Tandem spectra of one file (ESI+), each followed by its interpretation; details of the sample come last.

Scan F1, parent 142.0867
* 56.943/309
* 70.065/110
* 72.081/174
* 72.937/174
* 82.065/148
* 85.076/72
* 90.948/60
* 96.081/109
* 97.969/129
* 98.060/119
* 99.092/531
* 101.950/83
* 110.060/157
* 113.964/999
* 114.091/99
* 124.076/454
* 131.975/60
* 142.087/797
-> C7H12NO2+; most likely C7H11NO2 as [M+H]+. No structure assigned. Some main peaks are unassigned, so the spectrum may be mixed. Observed at 0.6 min.

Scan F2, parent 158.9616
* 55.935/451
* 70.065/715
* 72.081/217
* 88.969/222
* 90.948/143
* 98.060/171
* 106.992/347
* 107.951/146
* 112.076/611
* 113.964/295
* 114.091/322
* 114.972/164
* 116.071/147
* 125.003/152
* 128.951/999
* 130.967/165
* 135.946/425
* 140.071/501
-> Likely iron adduct ion: FeC3H5NO3+. (p = 0.96). Observed at 0.6 min.

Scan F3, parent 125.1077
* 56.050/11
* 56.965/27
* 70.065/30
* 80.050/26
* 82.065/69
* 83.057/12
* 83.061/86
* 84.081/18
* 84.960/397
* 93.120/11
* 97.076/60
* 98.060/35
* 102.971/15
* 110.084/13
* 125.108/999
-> Tentative composition C7H13N2+. Observed at 0.6 min.

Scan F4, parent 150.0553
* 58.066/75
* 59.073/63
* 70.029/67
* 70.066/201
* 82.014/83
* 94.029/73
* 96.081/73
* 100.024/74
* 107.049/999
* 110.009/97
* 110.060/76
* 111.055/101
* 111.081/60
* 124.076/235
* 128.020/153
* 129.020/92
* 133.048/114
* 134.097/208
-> Tentative composition C8H8NO2+. Observed at 0.6 min.

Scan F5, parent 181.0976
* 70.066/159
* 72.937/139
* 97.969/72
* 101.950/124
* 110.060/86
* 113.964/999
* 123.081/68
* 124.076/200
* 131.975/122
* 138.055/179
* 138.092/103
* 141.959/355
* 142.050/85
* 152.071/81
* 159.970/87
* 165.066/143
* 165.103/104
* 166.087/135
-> Composition C9H13N2O2+; not identified further. This scan alone may not settle the call. Some main peaks are unassigned, so the spectrum may be mixed. Observed at 0.6 min.

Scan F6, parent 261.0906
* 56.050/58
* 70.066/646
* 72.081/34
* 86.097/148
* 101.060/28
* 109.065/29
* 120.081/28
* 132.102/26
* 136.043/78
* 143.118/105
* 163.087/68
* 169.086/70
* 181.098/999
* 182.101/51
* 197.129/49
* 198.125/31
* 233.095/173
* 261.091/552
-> C10H17N2O4S+; most likely C10H16N2O4S as [M+H]+. No structure assigned. Class: Carboxylic acids and derivatives. (p = 0.89). Observed at 0.6 min.
Possible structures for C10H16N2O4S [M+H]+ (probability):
0.20 CS(=O)(=O)CCC1NC(=O)C2CCCN2C1=O (in silico)
0.80 other
Annotated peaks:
56.050 = C3H6N+
70.066 = C4H8N+
86.097 = C5H12N+
136.043 = C4H10NO2S+
143.118 = C7H15N2O+
163.087 = C9H11N2O+
169.086 = C9H13O3+
181.098 = C9H13N2O2+
197.129 = C10H17N2O2+
233.095 = C9H17N2O3S+
261.091 = C10H17N2O4S+ precursor

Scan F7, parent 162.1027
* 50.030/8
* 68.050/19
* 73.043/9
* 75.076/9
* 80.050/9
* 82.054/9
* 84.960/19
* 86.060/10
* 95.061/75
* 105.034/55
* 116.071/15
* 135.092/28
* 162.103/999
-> C9H12N3+; most likely C9H11N3 as [M+H]+. No structure assigned. Observed at 0.6 min.

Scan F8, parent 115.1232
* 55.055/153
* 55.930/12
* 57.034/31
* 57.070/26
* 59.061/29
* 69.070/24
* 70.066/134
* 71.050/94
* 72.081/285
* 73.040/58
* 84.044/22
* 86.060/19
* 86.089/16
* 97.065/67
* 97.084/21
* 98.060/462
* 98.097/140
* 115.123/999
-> Composition C6H15N2+; not identified further. (p = 1.00). Observed at 0.6 min.
Annotated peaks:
55.055 = C4H7+
57.070 = C4H9+
59.061 = C2H7N2+
69.070 = C5H9+
70.066 = C4H8N+
72.081 = C4H10N+
98.097 = C6H12N+
115.123 = C6H15N2+ precursor

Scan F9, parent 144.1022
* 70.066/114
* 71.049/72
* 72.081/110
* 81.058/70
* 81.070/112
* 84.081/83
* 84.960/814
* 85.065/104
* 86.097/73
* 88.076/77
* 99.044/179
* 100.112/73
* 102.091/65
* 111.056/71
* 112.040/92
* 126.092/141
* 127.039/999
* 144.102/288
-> Composition C7H14NO2+; not identified further. Some main peaks are unassigned, so the spectrum may be mixed. Observed at 0.6 min.

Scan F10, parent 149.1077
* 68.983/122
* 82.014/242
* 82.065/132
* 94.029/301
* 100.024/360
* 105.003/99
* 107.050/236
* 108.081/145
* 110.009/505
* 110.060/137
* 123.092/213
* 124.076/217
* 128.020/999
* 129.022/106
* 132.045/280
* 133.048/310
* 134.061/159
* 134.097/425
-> Composition C9H13N2+; not identified further. This scan alone may not settle the call. Some main peaks are unassigned, so the spectrum may be mixed. Observed at 0.6 min.

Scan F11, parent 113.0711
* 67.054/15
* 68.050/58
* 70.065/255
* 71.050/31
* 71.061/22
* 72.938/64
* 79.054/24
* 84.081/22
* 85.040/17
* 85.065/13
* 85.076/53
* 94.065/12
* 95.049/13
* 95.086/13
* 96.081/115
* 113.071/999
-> C5H9N2O+; most likely C5H8N2O as [M+H]+. No structure assigned. (p = 0.74). Observed at 0.6 min.
Annotated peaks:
68.050 = C4H6N+
70.065 = C4H8N+
71.050 = C4H7O+
71.061 = C3H7N2+
85.040 = C3H5N2O+
85.076 = C4H9N2+
113.071 = C5H9N2O+ precursor

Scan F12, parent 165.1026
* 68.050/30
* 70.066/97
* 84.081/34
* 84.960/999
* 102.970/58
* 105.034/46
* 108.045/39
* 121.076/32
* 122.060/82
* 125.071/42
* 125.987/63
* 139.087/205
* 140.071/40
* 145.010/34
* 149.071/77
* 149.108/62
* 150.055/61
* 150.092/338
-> Tentative composition C9H13N2O+. Some main peaks are unassigned, so the spectrum may be mixed. Observed at 0.6 min.

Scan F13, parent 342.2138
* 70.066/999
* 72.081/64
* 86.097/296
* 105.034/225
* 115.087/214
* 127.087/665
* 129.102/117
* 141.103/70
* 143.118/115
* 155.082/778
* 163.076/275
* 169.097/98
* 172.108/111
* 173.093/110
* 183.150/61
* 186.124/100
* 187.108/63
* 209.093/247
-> C15H28N5O4+; most likely C15H27N5O4 as [M+H]+. No structure assigned. (p = 0.88). Observed at 0.6 min.
Annotated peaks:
70.066 = C4H8N+
72.081 = C4H10N+
86.097 = C5H12N+
105.034 = C7H5O+
115.087 = C5H11N2O+
127.087 = C6H11N2O+
129.102 = C6H13N2O+
141.103 = C7H13N2O+
143.118 = C7H15N2O+
155.082 = C7H11N2O2+
163.076 = C10H11O2+
169.097 = C8H13N2O2+
172.108 = C7H14N3O2+
173.093 = C7H13N2O3+
183.150 = C10H19N2O+
186.124 = C8H16N3O2+
187.108 = C8H15N2O3+
209.093 = C10H13N2O3+

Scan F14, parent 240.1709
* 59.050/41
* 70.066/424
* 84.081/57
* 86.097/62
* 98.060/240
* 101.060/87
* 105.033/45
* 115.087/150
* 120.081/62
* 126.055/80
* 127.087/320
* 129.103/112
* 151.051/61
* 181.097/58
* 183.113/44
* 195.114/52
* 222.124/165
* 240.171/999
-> Tentative composition C12H22N3O2+. (p = 0.69). Observed at 0.6 min.
Annotated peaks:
59.050 = C3H7O+
70.066 = C4H8N+
84.081 = C5H10N+
86.097 = C5H12N+
98.060 = C5H8NO+
101.060 = C5H9O2+
105.033 = C7H5O+
115.087 = C5H11N2O+
120.081 = C8H10N+
126.055 = C6H8NO2+
127.087 = C6H11N2O+
129.103 = C6H13N2O+
181.097 = C9H13N2O2+
183.113 = C9H15N2O2+
195.114 = C10H15N2O2+
240.171 = C12H22N3O2+ precursor

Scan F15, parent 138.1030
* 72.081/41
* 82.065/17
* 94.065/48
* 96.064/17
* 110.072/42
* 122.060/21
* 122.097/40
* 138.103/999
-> Tentative composition C7H12N3+. (p = 0.65). Observed at 0.7 min.
Possible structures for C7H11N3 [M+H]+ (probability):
0.11 1-ethyl-4-methylidenepyrimidin-2-amine, C=C1C=CN(CC)C(N)=N1
0.04 4-methyl-1,5,6,7-tetrahydroimidazo[4,5-b]pyridine, CN1CCCc2[nH]cnc21
0.85 other
Annotated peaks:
72.081 = C4H10N+
82.065 = C5H8N+
94.065 = C6H8N+
110.072 = C5H8N3+
138.103 = C7H12N3+ precursor

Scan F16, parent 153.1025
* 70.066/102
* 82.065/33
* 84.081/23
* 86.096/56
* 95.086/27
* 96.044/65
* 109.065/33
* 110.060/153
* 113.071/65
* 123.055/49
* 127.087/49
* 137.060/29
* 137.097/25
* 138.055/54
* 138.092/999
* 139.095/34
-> Composition C8H13N2O+; not identified further. Observed at 0.7 min.

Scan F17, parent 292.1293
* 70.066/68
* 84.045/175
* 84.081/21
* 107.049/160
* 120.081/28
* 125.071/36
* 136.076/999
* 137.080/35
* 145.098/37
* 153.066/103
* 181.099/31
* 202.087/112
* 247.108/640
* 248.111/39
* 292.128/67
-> Tentative composition C14H18N3O4+. Class: Carboxylic acids and derivatives. (p = 0.76). Observed at 0.7 min.
Annotated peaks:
70.066 = C4H8N+
84.045 = C4H6NO+
107.049 = C7H7O+
136.076 = C8H10NO+
153.066 = C7H9N2O2+
202.087 = C12H12NO2+
247.108 = C13H15N2O3+
292.128 = C14H18N3O4+ precursor

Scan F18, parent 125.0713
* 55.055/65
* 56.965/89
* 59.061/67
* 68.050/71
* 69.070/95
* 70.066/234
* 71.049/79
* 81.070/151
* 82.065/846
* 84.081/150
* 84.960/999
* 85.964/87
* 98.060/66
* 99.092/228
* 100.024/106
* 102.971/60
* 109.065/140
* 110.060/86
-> Tentative composition C6H9N2O+. Some main peaks are unassigned, so the spectrum may be mixed. Observed at 0.7 min.

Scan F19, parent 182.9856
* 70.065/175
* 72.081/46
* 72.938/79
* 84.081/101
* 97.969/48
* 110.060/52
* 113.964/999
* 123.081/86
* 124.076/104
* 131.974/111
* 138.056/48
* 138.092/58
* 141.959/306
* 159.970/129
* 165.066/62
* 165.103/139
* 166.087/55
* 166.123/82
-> Likely iron adduct ion: FeC5H7N2O2+. (p = 0.70). Observed at 0.7 min.

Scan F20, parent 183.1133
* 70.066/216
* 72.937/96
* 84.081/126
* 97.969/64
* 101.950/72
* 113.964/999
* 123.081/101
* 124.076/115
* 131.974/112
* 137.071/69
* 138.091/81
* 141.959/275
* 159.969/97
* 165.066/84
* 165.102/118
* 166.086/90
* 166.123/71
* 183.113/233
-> Tentative composition C9H15N2O2+. This scan alone may not settle the call. Some main peaks are unassigned, so the spectrum may be mixed. Observed at 0.7 min.

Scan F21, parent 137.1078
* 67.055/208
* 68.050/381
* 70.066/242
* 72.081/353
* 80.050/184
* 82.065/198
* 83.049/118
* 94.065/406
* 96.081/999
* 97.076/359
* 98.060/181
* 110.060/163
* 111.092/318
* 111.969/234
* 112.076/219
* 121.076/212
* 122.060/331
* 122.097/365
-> Tentative composition C8H13N2+. (p = 0.80). Observed at 0.7 min.
Annotated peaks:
67.055 = C5H7+
68.050 = C4H6N+
70.066 = C4H8N+
72.081 = C4H10N+
80.050 = C5H6N+
82.065 = C5H8N+
94.065 = C6H8N+
96.081 = C6H10N+
97.076 = C5H9N2+
111.092 = C6H11N2+
121.076 = C7H9N2+

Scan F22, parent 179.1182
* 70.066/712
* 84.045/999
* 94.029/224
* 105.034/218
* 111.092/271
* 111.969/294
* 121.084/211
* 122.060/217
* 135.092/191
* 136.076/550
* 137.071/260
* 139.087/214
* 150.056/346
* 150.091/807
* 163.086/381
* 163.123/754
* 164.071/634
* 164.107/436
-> Tentative composition C10H15N2O+. (p = 0.88). Observed at 0.7 min.
Annotated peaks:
70.066 = C4H8N+
84.045 = C4H6NO+
94.029 = C5H4NO+
105.034 = C7H5O+
111.092 = C6H11N2+
122.060 = C7H8NO+
135.092 = C8H11N2+
136.076 = C8H10NO+
137.071 = C7H9N2O+
139.087 = C7H11N2O+
150.091 = C9H12NO+
163.086 = C9H11N2O+

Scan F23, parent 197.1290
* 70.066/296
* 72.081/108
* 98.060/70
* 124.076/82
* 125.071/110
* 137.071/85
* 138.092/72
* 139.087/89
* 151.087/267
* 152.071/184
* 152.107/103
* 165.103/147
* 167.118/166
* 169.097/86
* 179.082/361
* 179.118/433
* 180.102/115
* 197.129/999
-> C10H17N2O2+; most likely C10H16N2O2 as [M+H]+. No structure assigned. (p = 0.82). Observed at 0.8 min.
Annotated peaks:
70.066 = C4H8N+
72.081 = C4H10N+
98.060 = C5H8NO+
124.076 = C7H10NO+
125.071 = C6H9N2O+
137.071 = C7H9N2O+
138.092 = C8H12NO+
139.087 = C7H11N2O+
151.087 = C8H11N2O+
152.071 = C8H10NO2+
152.107 = C9H14NO+
165.103 = C9H13N2O+
167.118 = C9H15N2O+
169.097 = C8H13N2O2+
179.118 = C10H15N2O+
180.102 = C10H14NO2+
197.129 = C10H17N2O2+ precursor

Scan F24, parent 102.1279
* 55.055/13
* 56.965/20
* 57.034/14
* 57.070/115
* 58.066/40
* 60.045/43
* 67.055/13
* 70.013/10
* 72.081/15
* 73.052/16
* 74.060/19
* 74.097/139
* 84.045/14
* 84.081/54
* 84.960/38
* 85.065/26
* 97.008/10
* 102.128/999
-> [M+H]+ of C6H15N; best candidate, uncertain: Triethylamine, CCN(CC)CC. Class: Organonitrogen compounds. (p = 0.68). Observed at 0.8 min.
Possible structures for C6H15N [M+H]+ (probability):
0.68 Triethylamine, CCN(CC)CC
0.03 N,N-dimethylbutylamine, CCCCN(C)C
0.29 other
Annotated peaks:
55.055 = C4H7+
57.070 = C4H9+
58.066 = C3H8N+
72.081 = C4H10N+
74.097 = C4H12N+
102.128 = C6H16N+ precursor

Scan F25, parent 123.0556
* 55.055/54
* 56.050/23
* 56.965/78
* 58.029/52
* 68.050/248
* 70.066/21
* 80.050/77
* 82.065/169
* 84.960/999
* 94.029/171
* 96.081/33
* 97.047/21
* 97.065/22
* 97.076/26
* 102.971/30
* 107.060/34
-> Tentative composition C6H7N2O+. Some main peaks are unassigned, so the spectrum may be mixed. Observed at 0.8 min.

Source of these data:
Organism or sample type: Homo sapiens
Mass spectrometer: Q Exactive
Treatment: hydrogen peroxide bleaching
Material: tooth crown (enamel and dentin)
Method: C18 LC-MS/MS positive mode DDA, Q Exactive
Project: phase 3 300 human teeth samples
